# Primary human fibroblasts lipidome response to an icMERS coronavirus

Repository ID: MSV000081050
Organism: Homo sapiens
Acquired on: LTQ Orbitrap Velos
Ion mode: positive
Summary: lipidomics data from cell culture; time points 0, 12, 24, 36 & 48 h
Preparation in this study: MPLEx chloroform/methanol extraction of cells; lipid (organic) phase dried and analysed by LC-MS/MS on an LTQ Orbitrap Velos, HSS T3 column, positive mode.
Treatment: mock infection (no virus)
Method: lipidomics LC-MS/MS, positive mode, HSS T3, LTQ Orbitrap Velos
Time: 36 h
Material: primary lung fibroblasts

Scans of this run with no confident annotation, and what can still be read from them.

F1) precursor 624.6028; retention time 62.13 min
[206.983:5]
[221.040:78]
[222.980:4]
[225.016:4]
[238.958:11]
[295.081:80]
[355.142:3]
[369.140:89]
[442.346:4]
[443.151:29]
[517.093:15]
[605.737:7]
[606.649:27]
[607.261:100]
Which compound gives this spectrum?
Reads as siloxane background ion. A better scan would help confirm this.

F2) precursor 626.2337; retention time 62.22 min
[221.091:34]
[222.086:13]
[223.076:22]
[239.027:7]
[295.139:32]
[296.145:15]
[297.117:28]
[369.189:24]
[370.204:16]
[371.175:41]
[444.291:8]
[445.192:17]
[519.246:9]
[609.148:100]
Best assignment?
Reads as siloxane background ion. A better scan would help confirm this.

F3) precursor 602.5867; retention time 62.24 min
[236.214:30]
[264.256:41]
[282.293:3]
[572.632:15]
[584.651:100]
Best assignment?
The ion is C40H76NO2+. A better scan would help confirm this. Much of the strong signal is not assigned to this ion.

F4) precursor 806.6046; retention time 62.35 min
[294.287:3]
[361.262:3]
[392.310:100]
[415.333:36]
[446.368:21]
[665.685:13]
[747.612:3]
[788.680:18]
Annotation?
The ion is C47H85NO7P+. A better scan would help confirm this.

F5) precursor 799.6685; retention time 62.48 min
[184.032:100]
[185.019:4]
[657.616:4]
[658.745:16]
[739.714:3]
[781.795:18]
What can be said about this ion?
Ion C46H92N2O6P+, likely [M+H]+ of C46H91N2O6P; structure open. Class: Sphingolipids.

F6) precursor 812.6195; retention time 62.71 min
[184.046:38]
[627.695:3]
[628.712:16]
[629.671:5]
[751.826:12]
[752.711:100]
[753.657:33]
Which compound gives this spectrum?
Ion formula probably C46H87NO8P+. A better scan would help confirm this. Much of the strong signal is not assigned to this ion.

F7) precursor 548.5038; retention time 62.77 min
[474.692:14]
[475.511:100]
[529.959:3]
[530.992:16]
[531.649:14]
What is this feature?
Reads as inorganic or metal-containing ion.

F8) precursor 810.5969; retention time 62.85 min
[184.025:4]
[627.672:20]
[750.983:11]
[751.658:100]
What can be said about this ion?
The ion is C44H86NNaO8P+. A better scan would help confirm this. Much of the strong signal is not assigned to this ion.

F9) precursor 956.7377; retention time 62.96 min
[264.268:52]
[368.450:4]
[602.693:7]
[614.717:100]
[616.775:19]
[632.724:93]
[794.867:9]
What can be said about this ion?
The ion is C54H102NO12+. A better scan would help confirm this.

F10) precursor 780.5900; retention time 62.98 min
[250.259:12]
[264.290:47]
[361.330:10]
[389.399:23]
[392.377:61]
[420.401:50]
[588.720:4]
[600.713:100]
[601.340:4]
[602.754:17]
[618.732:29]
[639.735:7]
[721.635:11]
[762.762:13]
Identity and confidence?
Ion formula probably C45H83NO7P+. Much of the strong signal is not assigned to this ion.

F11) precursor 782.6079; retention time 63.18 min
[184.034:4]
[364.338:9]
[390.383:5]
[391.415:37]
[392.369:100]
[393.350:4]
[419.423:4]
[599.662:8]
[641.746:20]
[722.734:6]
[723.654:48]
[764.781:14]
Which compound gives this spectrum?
The ion is C45H85NO7P+. A better scan would help confirm this.

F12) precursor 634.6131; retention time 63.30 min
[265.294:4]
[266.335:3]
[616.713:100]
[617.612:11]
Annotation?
The ion is C41H80NO3+. A better scan would help confirm this. Much of the strong signal is not assigned to this ion.

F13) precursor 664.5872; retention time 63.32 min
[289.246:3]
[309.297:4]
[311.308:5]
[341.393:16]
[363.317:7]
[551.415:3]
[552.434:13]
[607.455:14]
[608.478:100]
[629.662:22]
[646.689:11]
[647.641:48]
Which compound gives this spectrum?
Ion formula probably C41H78NO5+. Much of the strong signal is not assigned to this ion.

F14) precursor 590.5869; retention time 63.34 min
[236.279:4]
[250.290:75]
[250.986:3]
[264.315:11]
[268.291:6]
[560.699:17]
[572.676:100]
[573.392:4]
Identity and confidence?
The ion is C39H76NO2+. A better scan would help confirm this. Much of the strong signal is not assigned to this ion.

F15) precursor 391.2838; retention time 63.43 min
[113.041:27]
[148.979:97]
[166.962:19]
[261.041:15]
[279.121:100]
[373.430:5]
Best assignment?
Ion formula probably C24H39O4+. A better scan would help confirm this. Much of the strong signal is not assigned to this ion.

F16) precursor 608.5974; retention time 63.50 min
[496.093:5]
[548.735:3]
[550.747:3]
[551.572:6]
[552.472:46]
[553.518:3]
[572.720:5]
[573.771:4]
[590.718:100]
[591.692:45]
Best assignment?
The ion is C39H78NO3+. A better scan would help confirm this. Much of the strong signal is not assigned to this ion.

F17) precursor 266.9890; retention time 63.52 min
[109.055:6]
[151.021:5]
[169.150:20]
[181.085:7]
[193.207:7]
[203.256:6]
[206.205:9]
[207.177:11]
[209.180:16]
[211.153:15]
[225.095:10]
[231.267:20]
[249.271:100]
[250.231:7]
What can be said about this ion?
Reads as inorganic or metal-containing ion. A better scan would help confirm this.

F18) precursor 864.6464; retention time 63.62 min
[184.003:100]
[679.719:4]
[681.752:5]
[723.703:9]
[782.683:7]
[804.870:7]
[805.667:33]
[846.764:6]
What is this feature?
A weak lead: PC 42:5, C50H90NO8P, [M+H]+.

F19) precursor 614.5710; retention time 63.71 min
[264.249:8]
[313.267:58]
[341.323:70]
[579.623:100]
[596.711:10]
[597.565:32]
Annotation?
The ion is C37H76NO5+. Much of the strong signal is not assigned to this ion.

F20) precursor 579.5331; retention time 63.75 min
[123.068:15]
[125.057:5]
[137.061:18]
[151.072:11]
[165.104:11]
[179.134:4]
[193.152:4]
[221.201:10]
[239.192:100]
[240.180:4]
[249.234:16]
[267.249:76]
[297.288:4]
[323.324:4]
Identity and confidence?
The ion is C37H71O4+. A better scan would help confirm this.

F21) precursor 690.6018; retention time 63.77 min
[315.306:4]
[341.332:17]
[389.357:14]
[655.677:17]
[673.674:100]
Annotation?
The ion is C43H80NO5+. A better scan would help confirm this. Much of the strong signal is not assigned to this ion.

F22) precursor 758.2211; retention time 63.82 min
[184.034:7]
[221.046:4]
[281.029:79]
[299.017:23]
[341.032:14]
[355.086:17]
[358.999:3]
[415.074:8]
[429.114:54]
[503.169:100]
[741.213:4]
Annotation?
Reads as siloxane background ion. A better scan would help confirm this.

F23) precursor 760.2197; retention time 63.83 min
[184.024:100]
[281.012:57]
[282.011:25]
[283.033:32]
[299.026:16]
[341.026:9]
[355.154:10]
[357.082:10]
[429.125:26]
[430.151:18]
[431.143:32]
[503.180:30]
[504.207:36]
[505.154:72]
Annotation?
Reads as siloxane background ion. A better scan would help confirm this.

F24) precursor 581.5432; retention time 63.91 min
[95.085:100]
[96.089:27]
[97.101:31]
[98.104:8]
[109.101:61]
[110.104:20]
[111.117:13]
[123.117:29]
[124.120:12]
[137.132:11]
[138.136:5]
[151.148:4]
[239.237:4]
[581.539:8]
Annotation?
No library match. No confident formula. Fragments with one fitting formula: 137.132 C10H17+, 123.117 C9H15+, 111.117 C8H15+, 109.101 C8H13+, 97.101 C7H13+, 95.085 C7H11+.

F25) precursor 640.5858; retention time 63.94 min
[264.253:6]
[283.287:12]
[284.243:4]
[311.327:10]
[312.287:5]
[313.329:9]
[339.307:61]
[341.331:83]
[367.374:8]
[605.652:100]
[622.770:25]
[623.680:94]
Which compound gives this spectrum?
Ion formula probably C39H78NO5+. A better scan would help confirm this. Much of the strong signal is not assigned to this ion.

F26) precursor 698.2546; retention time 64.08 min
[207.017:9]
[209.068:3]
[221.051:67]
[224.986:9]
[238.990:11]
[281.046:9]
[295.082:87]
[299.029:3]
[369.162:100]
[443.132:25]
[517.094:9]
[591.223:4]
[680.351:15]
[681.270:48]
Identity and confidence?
Reads as siloxane background ion. A better scan would help confirm this.

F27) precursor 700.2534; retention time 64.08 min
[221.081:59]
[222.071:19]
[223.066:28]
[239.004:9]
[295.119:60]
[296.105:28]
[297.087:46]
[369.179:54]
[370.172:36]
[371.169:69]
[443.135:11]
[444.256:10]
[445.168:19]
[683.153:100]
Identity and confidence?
Reads as siloxane background ion. A better scan would help confirm this.

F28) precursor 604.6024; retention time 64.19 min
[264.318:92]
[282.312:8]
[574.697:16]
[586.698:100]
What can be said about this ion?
The ion is C40H78NO2+. A better scan would help confirm this. Much of the strong signal is not assigned to this ion.

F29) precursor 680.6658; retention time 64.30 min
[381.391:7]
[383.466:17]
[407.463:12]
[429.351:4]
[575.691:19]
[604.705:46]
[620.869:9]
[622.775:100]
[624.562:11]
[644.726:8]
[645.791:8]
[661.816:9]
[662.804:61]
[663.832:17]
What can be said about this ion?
Reads as inorganic or metal-containing ion.
